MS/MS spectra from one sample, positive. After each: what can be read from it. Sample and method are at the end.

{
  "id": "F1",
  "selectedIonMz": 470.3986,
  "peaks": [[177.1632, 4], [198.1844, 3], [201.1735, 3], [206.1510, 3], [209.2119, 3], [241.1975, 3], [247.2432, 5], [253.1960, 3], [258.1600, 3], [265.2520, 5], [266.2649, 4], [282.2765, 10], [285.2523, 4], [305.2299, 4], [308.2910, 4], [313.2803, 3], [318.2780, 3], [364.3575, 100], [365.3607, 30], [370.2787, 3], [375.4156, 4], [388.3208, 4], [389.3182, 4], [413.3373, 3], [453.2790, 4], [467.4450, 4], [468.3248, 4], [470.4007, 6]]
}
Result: Formula candidates: C31H52NO2+, score 0.74. Top candidate: [M+H]+ of C31H51NO2. If C31H52NO2+: peaks explained: 388.3208 C25H42NO2+, 364.3575 C24H46NO+, 265.2520 C18H33O+. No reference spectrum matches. Retention time: 10.0 min.

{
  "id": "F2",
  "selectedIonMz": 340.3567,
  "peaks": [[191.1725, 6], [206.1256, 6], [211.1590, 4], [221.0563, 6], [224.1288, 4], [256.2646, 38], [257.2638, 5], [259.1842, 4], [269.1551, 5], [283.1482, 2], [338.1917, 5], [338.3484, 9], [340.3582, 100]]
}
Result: Ion formula C22H46NO+; adduct and structure open. A better scan would help confirm this. Retention time: 10.0 min.

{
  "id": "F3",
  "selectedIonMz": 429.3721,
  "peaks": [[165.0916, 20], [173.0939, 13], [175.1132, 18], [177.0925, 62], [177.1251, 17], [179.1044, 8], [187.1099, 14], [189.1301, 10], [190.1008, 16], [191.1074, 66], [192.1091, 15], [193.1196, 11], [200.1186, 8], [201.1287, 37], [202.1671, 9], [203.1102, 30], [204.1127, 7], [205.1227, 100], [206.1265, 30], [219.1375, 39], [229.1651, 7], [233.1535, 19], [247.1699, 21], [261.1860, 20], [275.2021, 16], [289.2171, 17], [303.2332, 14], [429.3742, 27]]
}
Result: Ion formula C29H49O2+; adduct and structure open. A better scan would help confirm this. Retention time: 10.0 min.

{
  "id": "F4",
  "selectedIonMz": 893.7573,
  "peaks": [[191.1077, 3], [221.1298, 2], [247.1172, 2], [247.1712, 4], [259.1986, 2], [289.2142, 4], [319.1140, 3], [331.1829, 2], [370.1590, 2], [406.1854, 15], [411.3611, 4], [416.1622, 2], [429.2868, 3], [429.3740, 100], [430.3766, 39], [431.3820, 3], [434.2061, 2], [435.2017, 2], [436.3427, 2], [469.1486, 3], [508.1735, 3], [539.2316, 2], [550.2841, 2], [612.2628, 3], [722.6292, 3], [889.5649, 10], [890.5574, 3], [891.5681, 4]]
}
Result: Tentative composition C58H101O6+. Retention time: 10.1 min.
Assigned peaks: 429.3740 = C29H49O2+

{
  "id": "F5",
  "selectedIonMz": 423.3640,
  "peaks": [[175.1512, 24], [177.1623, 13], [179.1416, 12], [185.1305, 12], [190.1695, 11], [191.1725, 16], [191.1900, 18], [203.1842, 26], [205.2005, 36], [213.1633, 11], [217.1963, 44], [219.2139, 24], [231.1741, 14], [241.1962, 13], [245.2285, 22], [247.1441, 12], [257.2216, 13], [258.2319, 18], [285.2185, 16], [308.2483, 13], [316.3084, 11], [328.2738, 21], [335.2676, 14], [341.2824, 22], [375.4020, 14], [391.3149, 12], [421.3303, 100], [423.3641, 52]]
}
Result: Tentative composition C30H47O+. A better scan would help confirm this. Some main peaks are unassigned, so the spectrum may be mixed. Retention time: 10.1 min.

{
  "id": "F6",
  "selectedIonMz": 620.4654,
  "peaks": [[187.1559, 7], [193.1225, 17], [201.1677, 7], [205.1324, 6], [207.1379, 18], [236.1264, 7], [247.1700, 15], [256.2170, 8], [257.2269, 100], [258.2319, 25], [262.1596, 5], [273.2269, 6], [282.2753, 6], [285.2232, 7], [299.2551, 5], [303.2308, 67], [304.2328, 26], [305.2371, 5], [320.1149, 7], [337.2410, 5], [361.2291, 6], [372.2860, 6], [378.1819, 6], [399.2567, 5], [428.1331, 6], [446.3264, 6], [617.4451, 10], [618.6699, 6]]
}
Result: Tentative composition C40H62NO4+. Retention time: 10.1 min.
Assigned peaks: 193.1225 = C12H17O2+; 207.1379 = C13H19O2+; 247.1700 = C16H23O2+; 257.2269 = C19H29+; 262.1596 = C19H20N+; 303.2308 = C20H31O2+; 446.3264 = C27H44NO4+

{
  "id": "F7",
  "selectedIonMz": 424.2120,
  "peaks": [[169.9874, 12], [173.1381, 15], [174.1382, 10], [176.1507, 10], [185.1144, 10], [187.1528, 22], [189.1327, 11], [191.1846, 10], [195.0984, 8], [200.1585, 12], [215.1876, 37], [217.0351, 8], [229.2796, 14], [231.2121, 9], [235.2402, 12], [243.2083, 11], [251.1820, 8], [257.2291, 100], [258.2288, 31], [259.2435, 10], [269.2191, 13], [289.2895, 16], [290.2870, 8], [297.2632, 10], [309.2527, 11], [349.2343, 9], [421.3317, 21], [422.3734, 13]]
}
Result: Tentative composition C25H30NO5+. A better scan would help confirm this. Some main peaks are unassigned, so the spectrum may be mixed. Retention time: 10.1 min.

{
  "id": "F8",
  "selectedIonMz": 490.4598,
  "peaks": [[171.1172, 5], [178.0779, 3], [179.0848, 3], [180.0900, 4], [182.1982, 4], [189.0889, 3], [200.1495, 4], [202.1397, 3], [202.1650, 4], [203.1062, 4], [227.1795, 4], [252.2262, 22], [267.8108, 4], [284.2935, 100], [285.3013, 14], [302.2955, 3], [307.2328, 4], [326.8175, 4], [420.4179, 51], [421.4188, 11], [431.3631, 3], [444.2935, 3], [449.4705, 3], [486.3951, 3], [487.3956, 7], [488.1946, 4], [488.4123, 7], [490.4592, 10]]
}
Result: Tentative composition C32H60NO2+. A better scan would help confirm this. Retention time: 10.2 min.
Assigned peaks: 171.1172 = C13H15+; 227.1795 = C17H23+; 284.2935 = C18H38NO+; 420.4179 = C28H54NO+ (loss of C4H6O); 490.4592 = precursor

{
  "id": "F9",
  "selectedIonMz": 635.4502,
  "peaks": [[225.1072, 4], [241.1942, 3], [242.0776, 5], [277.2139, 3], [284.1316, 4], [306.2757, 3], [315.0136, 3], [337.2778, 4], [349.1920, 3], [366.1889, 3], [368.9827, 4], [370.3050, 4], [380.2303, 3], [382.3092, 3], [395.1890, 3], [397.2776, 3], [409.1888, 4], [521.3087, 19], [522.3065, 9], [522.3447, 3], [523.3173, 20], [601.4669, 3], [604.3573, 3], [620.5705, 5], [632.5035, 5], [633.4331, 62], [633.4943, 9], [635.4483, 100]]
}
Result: Tentative composition C35H64NaO8+. This ion alone may not settle the call. Retention time: 10.2 min.

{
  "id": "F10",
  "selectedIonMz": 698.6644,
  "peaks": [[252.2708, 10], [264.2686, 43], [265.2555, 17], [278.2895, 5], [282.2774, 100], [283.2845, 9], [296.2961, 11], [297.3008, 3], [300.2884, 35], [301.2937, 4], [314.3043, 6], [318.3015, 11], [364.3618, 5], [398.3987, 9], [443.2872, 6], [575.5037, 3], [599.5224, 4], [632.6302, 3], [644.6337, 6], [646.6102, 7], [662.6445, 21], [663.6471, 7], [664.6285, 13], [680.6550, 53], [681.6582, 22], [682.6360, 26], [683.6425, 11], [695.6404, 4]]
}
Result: Ion formula C43H88NO5+; adduct and structure open. Retention time: 10.2 min.
Assigned peaks: 264.2686 = C18H34N+; 300.2884 = C18H38NO2+; 314.3043 = C19H40NO2+; 318.3015 = C18H40NO3+; 398.3987 = C25H52NO2+; 644.6337 = C43H82NO2+ (loss of 3 H2O); 646.6102 = C42H80NO3+ (loss of CH8O2); 662.6445 = C43H84NO3+ (loss of 2 H2O); 680.6550 = C43H86NO4+ (loss of H2O); 682.6360 = C42H84NO5+ (loss of CH4)

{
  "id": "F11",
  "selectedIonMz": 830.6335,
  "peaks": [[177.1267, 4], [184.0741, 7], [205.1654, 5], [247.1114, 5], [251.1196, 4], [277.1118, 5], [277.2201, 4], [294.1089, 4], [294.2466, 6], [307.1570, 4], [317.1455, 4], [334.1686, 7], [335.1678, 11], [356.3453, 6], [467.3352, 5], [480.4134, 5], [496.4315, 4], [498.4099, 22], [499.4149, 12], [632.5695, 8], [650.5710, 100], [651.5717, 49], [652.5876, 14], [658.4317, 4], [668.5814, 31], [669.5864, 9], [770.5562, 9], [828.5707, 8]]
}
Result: Tentative composition C46H88NO11+. Retention time: 10.2 min.
Candidates for C46H87NO11 [M+H]+, with the chance of each: CCCCCCCCCCCCC=CCCCCC(O)C(OC(C)=O)C(COC1OC(CO)C(O)C(O)C1O)NC(=O)C(O)CCCCCCCCCCCCCC, p=0.13; other, p=0.87
Assigned peaks: 177.1267 = C12H17O+; 247.1114 = C18H15O+; 467.3352 = C27H47O6+; 650.5710 = C40H76NO5+; 652.5876 = C40H78NO5+; 668.5814 = C40H78NO6+

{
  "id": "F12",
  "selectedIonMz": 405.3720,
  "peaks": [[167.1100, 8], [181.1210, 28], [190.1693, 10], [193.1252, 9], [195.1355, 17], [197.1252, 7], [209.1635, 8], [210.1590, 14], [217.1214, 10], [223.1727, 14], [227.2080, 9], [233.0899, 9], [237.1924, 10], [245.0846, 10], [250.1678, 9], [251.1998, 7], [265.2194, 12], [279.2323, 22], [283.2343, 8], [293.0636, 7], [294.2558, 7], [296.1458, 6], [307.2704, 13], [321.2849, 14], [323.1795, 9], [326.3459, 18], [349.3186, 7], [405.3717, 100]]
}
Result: Tentative composition C27H49O2+. Retention time: 10.3 min.

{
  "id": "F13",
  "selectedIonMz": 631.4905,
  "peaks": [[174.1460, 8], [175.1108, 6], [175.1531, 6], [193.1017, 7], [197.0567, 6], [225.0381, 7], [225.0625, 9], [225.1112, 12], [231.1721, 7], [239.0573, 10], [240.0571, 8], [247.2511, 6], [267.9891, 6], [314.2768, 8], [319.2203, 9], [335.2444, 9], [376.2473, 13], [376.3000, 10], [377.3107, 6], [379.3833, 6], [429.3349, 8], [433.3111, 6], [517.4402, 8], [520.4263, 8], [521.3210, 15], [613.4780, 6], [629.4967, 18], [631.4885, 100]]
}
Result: Tentative composition C37H68NaO6+. This ion alone may not settle the call. Retention time: 10.3 min.

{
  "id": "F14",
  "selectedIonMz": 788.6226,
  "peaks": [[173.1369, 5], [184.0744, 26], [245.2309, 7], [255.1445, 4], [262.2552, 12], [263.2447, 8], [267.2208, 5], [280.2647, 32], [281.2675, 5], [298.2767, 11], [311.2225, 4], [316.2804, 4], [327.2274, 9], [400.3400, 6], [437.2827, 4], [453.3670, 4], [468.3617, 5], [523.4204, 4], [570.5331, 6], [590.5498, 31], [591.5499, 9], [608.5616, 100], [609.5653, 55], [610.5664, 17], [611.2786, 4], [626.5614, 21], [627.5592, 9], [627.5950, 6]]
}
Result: Ion formula C44H86NO10+; adduct and structure open. A better scan would help confirm this. Retention time: 10.3 min.

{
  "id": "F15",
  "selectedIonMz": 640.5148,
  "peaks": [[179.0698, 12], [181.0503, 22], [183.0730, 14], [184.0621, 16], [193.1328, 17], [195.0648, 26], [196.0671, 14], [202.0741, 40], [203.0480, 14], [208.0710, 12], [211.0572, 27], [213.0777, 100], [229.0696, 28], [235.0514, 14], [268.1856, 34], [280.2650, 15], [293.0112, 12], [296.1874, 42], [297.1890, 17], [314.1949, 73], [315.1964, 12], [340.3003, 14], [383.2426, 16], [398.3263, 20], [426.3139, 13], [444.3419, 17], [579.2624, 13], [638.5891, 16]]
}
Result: Tentative composition C37H70NO7+. Retention time: 10.3 min.

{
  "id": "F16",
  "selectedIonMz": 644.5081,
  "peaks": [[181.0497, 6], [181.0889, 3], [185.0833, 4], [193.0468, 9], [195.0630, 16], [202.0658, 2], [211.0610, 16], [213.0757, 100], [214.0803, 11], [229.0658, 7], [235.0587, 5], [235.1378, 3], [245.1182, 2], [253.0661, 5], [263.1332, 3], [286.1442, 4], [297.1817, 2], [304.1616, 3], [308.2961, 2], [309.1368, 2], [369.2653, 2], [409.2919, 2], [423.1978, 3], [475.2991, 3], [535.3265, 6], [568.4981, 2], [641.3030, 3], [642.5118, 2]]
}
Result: Tentative composition C36H70NO8+. A better scan would help confirm this. Retention time: 10.3 min.
Assigned peaks: 181.0497 = C9H9O4+; 213.0757 = C10H13O5+

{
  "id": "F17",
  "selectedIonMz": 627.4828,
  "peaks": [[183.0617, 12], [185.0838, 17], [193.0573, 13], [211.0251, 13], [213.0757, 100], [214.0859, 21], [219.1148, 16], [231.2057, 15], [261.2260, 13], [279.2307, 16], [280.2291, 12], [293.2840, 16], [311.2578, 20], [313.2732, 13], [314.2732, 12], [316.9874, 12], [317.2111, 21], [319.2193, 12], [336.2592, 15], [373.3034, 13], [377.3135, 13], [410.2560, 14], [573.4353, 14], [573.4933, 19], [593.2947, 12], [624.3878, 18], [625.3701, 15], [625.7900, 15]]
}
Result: Tentative composition C36H67O8+. This ion alone may not settle the call. Some main peaks are unassigned, so the spectrum may be mixed. Retention time: 10.3 min.

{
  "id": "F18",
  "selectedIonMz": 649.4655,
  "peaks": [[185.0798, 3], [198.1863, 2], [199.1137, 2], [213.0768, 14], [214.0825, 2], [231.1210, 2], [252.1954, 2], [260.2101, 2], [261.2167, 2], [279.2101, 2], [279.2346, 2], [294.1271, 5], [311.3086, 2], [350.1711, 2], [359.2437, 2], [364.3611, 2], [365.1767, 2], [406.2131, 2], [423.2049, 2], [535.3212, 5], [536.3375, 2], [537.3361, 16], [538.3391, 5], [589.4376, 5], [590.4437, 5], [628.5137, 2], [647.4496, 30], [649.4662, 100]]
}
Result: Tentative composition C36H66NaO8+. This ion alone may not settle the call. Retention time: 10.3 min.

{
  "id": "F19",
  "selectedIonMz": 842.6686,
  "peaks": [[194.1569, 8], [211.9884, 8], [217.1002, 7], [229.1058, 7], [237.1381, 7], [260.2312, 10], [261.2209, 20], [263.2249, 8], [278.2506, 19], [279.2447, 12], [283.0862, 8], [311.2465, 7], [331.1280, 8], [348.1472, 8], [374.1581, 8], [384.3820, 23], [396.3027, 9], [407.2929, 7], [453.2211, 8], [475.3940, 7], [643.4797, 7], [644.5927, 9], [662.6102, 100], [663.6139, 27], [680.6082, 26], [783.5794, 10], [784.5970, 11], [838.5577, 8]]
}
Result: Likely formula C48H91NO10 ([M+H]+, ion C48H92NO10+). Retention time: 10.4 min.
Assigned peaks: 217.1002 = C17H13+; 229.1058 = C11H17O5+; 261.2209 = C18H29O+; 384.3820 = C24H50NO2+; 407.2929 = C28H39O2+; 643.4797 = C36H67O9+; 662.6102 = C42H80NO4+; 680.6082 = C46H80O3+•

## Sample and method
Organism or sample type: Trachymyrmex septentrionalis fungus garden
Instrument: maXis
Material: fungus garden
Extract: dichloromethane/methanol
Method: C18 reversed phase, ESI, maXis Q-TOF
Title: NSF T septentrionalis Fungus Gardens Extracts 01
